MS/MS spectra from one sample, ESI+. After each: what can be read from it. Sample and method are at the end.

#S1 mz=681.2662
151.0382 / 1.000 "C8H7O3+"
137.0590 / 0.290 "C8H9O2+"
297.1090 / 0.114
259.0953 / 0.099 "C15H15O4+"
152.0419 / 0.089
153.0531 / 0.059
323.1256 / 0.053
175.0745 / 0.043 "C11H11O2+"
309.1111 / 0.043 "C19H17O4+"
325.1072 / 0.042 "C19H17O5+"
179.0695 / 0.033
163.0736 / 0.033
307.0946 / 0.032
349.1395 / 0.031
663.2518 / 0.031
293.0807 / 0.030
339.1237 / 0.028
191.0693 / 0.028
260.1015 / 0.027
138.0628 / 0.027
189.0906 / 0.026
335.1242 / 0.026
Annotation: Tentatively Ramonanin B, (rel)-, C=C1C(c2ccc(O)c(OC)c2)OC(c2ccc(O)c(OC)c2)C12CCC1=C(C2)C(c2ccc(O)c(OC)c2)OC1c1ccc(O)c(OC)c1 (C40H40O10, [M+H]+). Confidence 0.68. RT = 3.7 min.
Possible structures for C40H40O10 [M+H]+ (probability): Ramonanin B, (rel)-, C=C1C(c2ccc(O)c(OC)c2)OC(c2ccc(O)c(OC)c2)C12CCC1=C(C2)C(c2ccc(O)c(OC)c2)OC1c1ccc(O)c(OC)c1, p=0.68; none of these, p=0.32

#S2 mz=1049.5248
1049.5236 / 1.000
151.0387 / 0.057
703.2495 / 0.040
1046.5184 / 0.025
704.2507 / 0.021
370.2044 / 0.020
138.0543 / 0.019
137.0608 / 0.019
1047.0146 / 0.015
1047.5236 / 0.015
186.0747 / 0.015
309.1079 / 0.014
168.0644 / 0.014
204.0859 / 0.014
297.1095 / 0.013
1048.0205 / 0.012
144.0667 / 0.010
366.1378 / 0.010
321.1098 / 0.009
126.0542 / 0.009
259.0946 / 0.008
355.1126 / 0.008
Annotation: Composition C52H82NaO20+; not identified further. This ion alone may not settle the call. RT = 3.7 min

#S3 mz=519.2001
233.0800 / 1.000 "C13H13O4+"
473.1949 / 0.199 "C29H29O6+ (CH2O2 lost)"
151.0381 / 0.182 "C8H7O3+"
205.0850 / 0.139 "C12H13O3+"
234.0833 / 0.111
173.0601 / 0.088 "C11H9O2+"
474.2008 / 0.074
349.1416 / 0.062 "C22H21O4+ (C8H10O4 lost)"
190.0617 / 0.060
187.0753 / 0.053 "C12H11O2+"
175.0761 / 0.052 "C11H11O2+"
517.3087 / 0.049
431.2430 / 0.042
311.1262 / 0.042 "C19H19O4+"
159.0792 / 0.041
355.1150 / 0.039
259.0987 / 0.038
201.0918 / 0.036
137.0587 / 0.036
151.0729 / 0.035
441.1653 / 0.034
413.2383 / 0.030
Annotation: Tentative composition C30H31O8+. Confidence 0.89. RT = 3.8 min

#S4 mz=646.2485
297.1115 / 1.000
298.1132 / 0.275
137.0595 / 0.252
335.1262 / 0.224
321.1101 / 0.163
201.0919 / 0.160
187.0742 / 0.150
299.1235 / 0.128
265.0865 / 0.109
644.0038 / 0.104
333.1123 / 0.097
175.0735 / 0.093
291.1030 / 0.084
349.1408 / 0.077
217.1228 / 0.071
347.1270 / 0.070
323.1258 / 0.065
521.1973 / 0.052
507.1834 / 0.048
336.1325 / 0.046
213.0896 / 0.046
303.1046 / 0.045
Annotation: Formula candidates: C30H41NNaO13+ (score 0.08, explains 96%). RT = 3.9 min

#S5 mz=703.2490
703.2469 / 1.000 "C40H40NaO10+ precursor"
151.0385 / 0.529 "C8H7O3+"
644.0085 / 0.128
137.0593 / 0.087 "C8H9O2+"
622.0240 / 0.068
353.0995 / 0.058 "C18H18NaO6+"
367.1477 / 0.051
559.2259 / 0.044
365.1418 / 0.041
203.0809 / 0.040
Annotation: Tentative composition C40H40NaO10+. This scan alone may not settle the call. Confidence 0.61. RT = 3.9 min.
Possible structures for C40H40O10 [M+Na]+ (probability): Ramonanin B, (rel)-, C=C1C(c2ccc(O)c(OC)c2)OC(c2ccc(O)c(OC)c2)C12CCC1=C(C2)C(c2ccc(O)c(OC)c2)OC1c1ccc(O)c(OC)c1, p=0.23; none of these, p=0.77

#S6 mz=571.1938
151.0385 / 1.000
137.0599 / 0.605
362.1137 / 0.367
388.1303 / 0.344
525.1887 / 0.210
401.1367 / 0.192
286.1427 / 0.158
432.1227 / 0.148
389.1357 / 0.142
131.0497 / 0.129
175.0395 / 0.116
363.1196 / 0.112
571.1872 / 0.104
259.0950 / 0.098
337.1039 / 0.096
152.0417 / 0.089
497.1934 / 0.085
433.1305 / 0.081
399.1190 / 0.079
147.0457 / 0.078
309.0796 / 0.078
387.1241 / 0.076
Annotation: Neutral losses: CH2O2 to 525.1887. Formula candidates: C28H31N2O11+ (score 0.21, explains 93%). RT = 3.9 min

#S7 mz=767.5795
357.2779 / 1.000 "C24H37O2+"
373.2730 / 0.396 "C24H37O3+"
355.2630 / 0.328 "C24H35O2+"
358.2817 / 0.261
309.2581 / 0.195 "C23H33+"
391.2860 / 0.191 "C24H39O4+"
374.2769 / 0.123
343.2640 / 0.120 "C23H35O2+"
339.2655 / 0.103
356.2643 / 0.078
413.2672 / 0.074 "C26H37O4+"
392.2893 / 0.071
375.2861 / 0.071
337.2540 / 0.068 "C24H33O+"
151.0388 / 0.060 "C8H7O3+"
377.2277 / 0.058 "C29H29+"
247.1667 / 0.052
379.2417 / 0.048 "C29H31+"
135.1168 / 0.036
175.1461 / 0.034
215.1781 / 0.030
375.2084 / 0.030
Annotation: Tentatively CC(CCC(=O)OC1CCC2(C)C(C1)CC(O)C1C2CCC2(C)C(C(C)CCC(=O)O)CCC12)C1CCC2C3C(O)CC4CC(O)CCC4(C)C3CCC12C or a related isomer (C48H78O7, [M+H]+). Class: Steroids and steroid derivatives. Confidence 0.52. RT = 4.0 min.
Possible structures for C48H78O7 [M+H]+ (probability): CC(CCC(=O)OC1CCC2(C)C(CCC3C2CC(O)C2(C)C(C(C)CCC(=O)O)CCC32)C1)C1CCC2C3CCC4CC(O)CCC4(C)C3CC(O)C12C, p=0.10; CC(CCC(=O)OC1CCC2(C)C(C1)CC(O)C1C2CCC2(C)C(C(C)CCC(=O)O)CCC12)C1CCC2C3C(O)CC4CC(O)CCC4(C)C3CCC12C, p=0.10; CC(CCC(=O)O)C1CCC2C3C(O)CC4CC(OC(=O)CCC(C)C5CCC6C7CCC8CC(O)CCC8(C)C7CC(O)C56C)CCC4(C)C3CCC12C, p=0.04; CC(CCC(=O)OC1CCC2(C)C(CCC3C2CC(O)C2(C)C(C(C)CCC(=O)O)CCC32)C1)C1CCC2C3C(O)CC4CC(O)CCC4(C)C3CCC12C, p=0.03; none of these, p=0.73

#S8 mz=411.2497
411.2496 / 1.000
119.0851 / 0.103 "C9H11+"
197.1332 / 0.101 "C15H17+"
395.2937 / 0.095
133.0993 / 0.040
147.1198 / 0.036
253.1939 / 0.034
397.3072 / 0.033
396.3002 / 0.031
157.1010 / 0.031 "C12H13+"
143.0848 / 0.028 "C11H11+"
159.1140 / 0.028
213.1658 / 0.027
215.1763 / 0.027
217.0877 / 0.026
173.1326 / 0.026 "C13H17+"
209.1331 / 0.026 "C16H17+"
185.1335 / 0.025 "C14H17+"
93.0712 / 0.024
107.0877 / 0.024
151.0402 / 0.023
199.1499 / 0.021
Annotation: Tentative composition C24H36NaO4+. This scan alone may not settle the call. Confidence 0.70. RT = 4.1 min

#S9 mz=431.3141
119.0855 / 1.000 "C9H11+"
135.0806 / 0.523 "C9H11O+"
107.0848 / 0.241 "C8H11+"
133.0648 / 0.107 "C9H9O+"
120.0875 / 0.077
136.0837 / 0.070
166.0387 / 0.051
129.0542 / 0.044 "C6H9O3+"
145.1013 / 0.039
147.0637 / 0.038
157.1008 / 0.038
111.0437 / 0.035
159.1146 / 0.035
185.0143 / 0.034
134.0675 / 0.034
269.1872 / 0.034
253.1932 / 0.033
395.2925 / 0.032
225.1628 / 0.031
396.2958 / 0.031
413.3022 / 0.030
411.3269 / 0.030
Annotation: C27H43O4+; most likely C27H42O4 as [M+H]+. No structure assigned. Confidence 0.70. RT = 4.1 min

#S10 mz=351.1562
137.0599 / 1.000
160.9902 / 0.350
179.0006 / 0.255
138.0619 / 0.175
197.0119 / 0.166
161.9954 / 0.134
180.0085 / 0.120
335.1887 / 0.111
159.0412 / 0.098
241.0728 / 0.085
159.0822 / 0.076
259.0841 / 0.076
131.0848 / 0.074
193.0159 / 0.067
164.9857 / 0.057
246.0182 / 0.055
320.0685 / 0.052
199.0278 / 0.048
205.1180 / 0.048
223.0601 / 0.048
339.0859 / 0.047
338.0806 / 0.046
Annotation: C20H24NaO4+; most likely C20H24O4 as [M+Na]+. No structure assigned. Some main peaks are unassigned, so the spectrum may be mixed. RT = 4.2 min

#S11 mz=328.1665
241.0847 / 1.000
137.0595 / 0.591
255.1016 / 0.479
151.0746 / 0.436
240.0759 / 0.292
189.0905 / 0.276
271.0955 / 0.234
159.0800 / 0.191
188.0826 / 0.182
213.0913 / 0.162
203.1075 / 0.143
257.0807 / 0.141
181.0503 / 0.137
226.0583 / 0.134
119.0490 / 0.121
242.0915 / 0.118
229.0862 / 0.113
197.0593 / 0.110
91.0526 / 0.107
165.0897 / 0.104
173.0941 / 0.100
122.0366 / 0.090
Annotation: Probably not a sample metabolite as such: calcium adduct ion, CaC14H28N2O4+. Confidence 0.60. RT = 4.2 min

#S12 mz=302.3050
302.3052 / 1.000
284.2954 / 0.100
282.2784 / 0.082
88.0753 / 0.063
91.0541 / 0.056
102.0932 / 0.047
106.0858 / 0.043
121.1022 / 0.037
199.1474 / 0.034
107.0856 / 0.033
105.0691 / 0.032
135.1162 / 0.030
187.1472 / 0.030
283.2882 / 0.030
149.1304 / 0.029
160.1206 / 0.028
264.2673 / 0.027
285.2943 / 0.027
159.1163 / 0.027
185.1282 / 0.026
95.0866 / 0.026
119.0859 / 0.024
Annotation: Composition C18H40NO2+; not identified further. RT = 4.3 min

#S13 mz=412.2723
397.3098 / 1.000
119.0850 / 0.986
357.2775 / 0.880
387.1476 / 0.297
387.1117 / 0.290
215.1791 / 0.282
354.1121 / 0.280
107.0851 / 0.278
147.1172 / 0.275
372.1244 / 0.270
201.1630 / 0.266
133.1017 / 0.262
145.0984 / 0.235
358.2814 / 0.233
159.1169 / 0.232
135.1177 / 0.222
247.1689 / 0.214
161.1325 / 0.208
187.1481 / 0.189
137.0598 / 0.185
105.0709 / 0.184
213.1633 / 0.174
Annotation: Fragments with one fitting formula: 161.1325 C12H17+, 159.1169 C12H15+, 147.1172 C11H15+, 135.1177 C10H15+, 133.1017 C10H13+, 119.0850 C9H11+, 107.0851 C8H11+, 105.0709 C8H9+. RT = 4.4 min

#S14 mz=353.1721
109.1011 / 1.000 "C8H13+"
161.1325 / 0.951 "C12H17+ (C8H9NaO4 lost)"
95.0856 / 0.949 "C7H11+"
215.1782 / 0.894
119.0853 / 0.798 "C9H11+"
135.1167 / 0.789 "C10H15+"
107.0857 / 0.787 "C8H11+"
133.1014 / 0.770 "C10H13+"
147.1165 / 0.767 "C11H15+"
137.0600 / 0.739 "C8H9O2+"
175.1483 / 0.735 "C13H19+ (C7H7NaO4 lost)"
93.0698 / 0.701 "C7H9+"
121.1007 / 0.642 "C9H13+"
145.1004 / 0.563 "C11H13+"
247.1696 / 0.543 "C16H23O2+ (C4H3NaO2 lost)"
105.0698 / 0.535 "C8H9+"
81.0701 / 0.458 "C6H9+"
159.1172 / 0.434 "C12H15+ (C8H11NaO4 lost)"
201.1634 / 0.394 "C15H21+ (C5H5NaO4 lost)"
149.1327 / 0.387 "C11H17+"
175.1118 / 0.386 "C12H15O+ (C8H11NaO3 lost)"
163.1489 / 0.340 "C12H19+ (C8H7NaO4 lost)"
Annotation: Tentative composition C20H26NaO4+. Confidence 0.54. RT = 4.4 min

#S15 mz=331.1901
137.0597 / 1.000 "C8H9O2+ (*Cc1ccc(O)c(OC)c1)"
133.0644 / 0.179 "C9H9O+ (C11H18O3 lost)"
175.1115 / 0.136 "C12H15O+ (C8H12O3 lost)"
138.0638 / 0.093
122.0364 / 0.051
157.1012 / 0.049 "C12H13+ (C8H14O4 lost)"
151.0766 / 0.043
147.1169 / 0.042 "C11H15+ (C9H12O4 lost)"
105.0707 / 0.036
147.0794 / 0.029
119.0848 / 0.026
165.0905 / 0.025
123.0440 / 0.024
176.1128 / 0.022
Annotation: Likely dihydroguaiaretic acid, COc1cc(CC(C)C(C)Cc2ccc(O)c(OC)c2)ccc1O (C20H26O4, [M+H]+). Class: Dibenzylbutane lignans. Confidence 0.73. RT = 4.4 min.
Possible structures for C20H26O4 [M+H]+ (probability): dihydroguaiaretic acid, COc1cc(CC(C)C(C)Cc2ccc(O)c(OC)c2)ccc1O, p=0.73; none of these, p=0.27

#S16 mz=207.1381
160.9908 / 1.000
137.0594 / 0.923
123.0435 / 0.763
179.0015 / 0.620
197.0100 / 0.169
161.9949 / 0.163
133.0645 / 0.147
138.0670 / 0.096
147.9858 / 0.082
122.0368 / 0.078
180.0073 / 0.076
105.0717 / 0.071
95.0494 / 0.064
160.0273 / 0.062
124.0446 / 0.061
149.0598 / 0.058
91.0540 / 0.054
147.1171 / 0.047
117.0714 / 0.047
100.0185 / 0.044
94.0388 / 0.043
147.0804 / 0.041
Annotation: Tentative composition C13H19O2+. This spectrum alone may not be enough to confirm it. Some main peaks are unassigned, so the spectrum may be mixed. RT = 4.4 min

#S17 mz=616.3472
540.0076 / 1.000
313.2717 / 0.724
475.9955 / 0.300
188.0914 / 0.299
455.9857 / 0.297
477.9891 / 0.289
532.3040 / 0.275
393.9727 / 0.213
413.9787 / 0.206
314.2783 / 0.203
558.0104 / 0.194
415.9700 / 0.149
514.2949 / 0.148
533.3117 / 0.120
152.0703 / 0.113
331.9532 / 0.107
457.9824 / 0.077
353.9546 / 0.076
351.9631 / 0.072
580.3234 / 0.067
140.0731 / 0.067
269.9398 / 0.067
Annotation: C27H55NO12P+; most likely C27H54NO12P as [M+H]+. No structure assigned. Some main peaks are unassigned, so the spectrum may be mixed. RT = 4.6 min

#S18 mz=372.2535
123.0439 / 1.000 "C7H7O2+"
372.2552 / 0.716 "C23H34NO3+ precursor"
149.0586 / 0.265
95.0613 / 0.231
131.0474 / 0.212
163.0746 / 0.117 "C10H11O2+"
112.0863 / 0.106
109.1004 / 0.104 "C8H13+"
177.1283 / 0.103 "C12H17O+ (C11H17NO2 lost)"
121.1010 / 0.096 "C9H13+"
175.0747 / 0.094 "C11H11O2+ (C12H23NO lost)"
207.1386 / 0.091 "C13H19O2+ (C10H15NO lost)"
247.9312 / 0.089
103.0543 / 0.086 "C8H7+"
137.0232 / 0.084 "C7H5O3+"
135.1211 / 0.084
250.2132 / 0.083
173.1291 / 0.076
358.3080 / 0.071
133.1005 / 0.066 "C10H13+"
187.1501 / 0.065
357.2769 / 0.065
Annotation: Tentative composition C23H34NO3+. Confidence 0.79. RT = 4.7 min

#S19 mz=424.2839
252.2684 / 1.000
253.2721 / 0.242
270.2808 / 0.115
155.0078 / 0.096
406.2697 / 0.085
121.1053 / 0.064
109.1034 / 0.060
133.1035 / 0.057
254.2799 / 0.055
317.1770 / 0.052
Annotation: Formula candidates: C20H43NO6P+ (score 0.78, explains 45%). Top candidate: [M+H]+ of C20H42NO6P. Under C20H43NO6P+: assigned ions: 406.2697 C20H41NO5P+, 270.2808 C17H36NO+, 252.2684 C17H34N+. RT = 4.7 min

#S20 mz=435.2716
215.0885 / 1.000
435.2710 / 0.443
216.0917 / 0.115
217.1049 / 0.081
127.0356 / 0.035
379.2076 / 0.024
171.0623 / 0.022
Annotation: Formula candidates: C23H40NaO6+ (score 0.20, explains 90%). RT = 4.8 min

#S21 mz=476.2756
433.2330 / 1.000 "C19H39NaO7P+ (C2H5N lost)"
474.3682 / 0.409
313.2763 / 0.373
165.0913 / 0.221 "C10H13O2+"
434.2391 / 0.177
314.2816 / 0.145
195.0039 / 0.128 "C3H9NaO6P+"
474.3256 / 0.114
415.3383 / 0.106
415.2169 / 0.097
473.3358 / 0.097
149.0973 / 0.088
317.1856 / 0.076
331.2715 / 0.067
175.1454 / 0.060
151.0384 / 0.057 "C8H7O3+"
335.1892 / 0.057
353.2605 / 0.057
121.1033 / 0.050
Annotation: Tentatively the lipid LPE 16:0 (C21H44NO7P, [M+Na]+). Confidence 0.60. RT = 4.8 min

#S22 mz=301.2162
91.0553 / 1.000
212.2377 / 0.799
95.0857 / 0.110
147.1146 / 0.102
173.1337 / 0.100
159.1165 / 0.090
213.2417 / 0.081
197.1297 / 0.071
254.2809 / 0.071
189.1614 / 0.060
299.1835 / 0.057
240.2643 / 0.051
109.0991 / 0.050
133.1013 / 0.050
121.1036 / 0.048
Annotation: Composition C20H29O2+; not identified further. This scan alone may not settle the call. RT = 4.9 min
